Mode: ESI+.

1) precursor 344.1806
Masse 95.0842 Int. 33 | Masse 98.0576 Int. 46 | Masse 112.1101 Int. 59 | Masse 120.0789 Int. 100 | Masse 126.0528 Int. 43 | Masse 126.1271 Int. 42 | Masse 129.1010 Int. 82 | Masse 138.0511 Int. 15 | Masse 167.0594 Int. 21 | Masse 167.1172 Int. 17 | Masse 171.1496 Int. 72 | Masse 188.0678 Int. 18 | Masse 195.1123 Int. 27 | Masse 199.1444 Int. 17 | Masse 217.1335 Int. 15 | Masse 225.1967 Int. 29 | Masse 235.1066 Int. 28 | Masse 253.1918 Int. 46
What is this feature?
Small ions: 126.1271 C8H16N+, 112.1101 C7H14N+. No confident formula. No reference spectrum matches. Observed at 6.0 min.

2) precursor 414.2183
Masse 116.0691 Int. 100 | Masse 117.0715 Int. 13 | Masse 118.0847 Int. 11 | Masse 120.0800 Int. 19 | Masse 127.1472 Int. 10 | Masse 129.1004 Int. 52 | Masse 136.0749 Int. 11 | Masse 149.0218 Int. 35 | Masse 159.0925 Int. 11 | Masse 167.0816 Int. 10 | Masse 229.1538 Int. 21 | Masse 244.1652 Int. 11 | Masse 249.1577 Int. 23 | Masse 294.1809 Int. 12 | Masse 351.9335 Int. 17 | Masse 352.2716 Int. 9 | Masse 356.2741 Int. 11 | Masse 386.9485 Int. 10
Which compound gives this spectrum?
Small ions: 127.1472 C9H19+, 120.0800 C8H10N+, 118.0847 C5H12NO2+, 116.0691 C5H10NO2+. Candidate ion formulas, none certain: C23H32N3O2S+, score 0.20. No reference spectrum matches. Observed at 5.7 min.

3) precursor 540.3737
Masse 101.0686 Int. 17 | Masse 116.0686 Int. 53 C5H10NO2+ | Masse 120.0794 Int. 27 C8H10N+ | Masse 129.1013 Int. 100 C6H13N2O+ | Masse 183.1492 Int. 29 C10H19N2O+ | Masse 197.1293 Int. 18 C15H17+ | Masse 211.1451 Int. 18 C16H19+ | Masse 212.1018 Int. 18 C9H14N3O3+ | Masse 213.1595 Int. 38 | Masse 215.1388 Int. 90 | Masse 229.1544 Int. 53 | Masse 230.1143 Int. 22 C14H16NO2+ | Masse 244.1287 Int. 23 | Masse 245.1257 Int. 21 C14H17N2O2+ | Masse 263.1374 Int. 18 C14H19N2O3+ | Masse 326.2061 Int. 24 C16H28N3O4+ | Masse 337.2229 Int. 21 C17H29N4O3+ | Masse 352.2732 Int. 17
What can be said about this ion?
Ion C27H50N5O6+, likely [M+H]+ of C27H49N5O6; structure open. This scan alone may not settle the call. Observed at 5.7 min.

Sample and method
Source: Xenorhabdus
MS platform: impact
Preparation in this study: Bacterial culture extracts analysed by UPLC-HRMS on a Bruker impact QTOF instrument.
Dataset: Xenorhabdus Photorhabdus GoetheUni
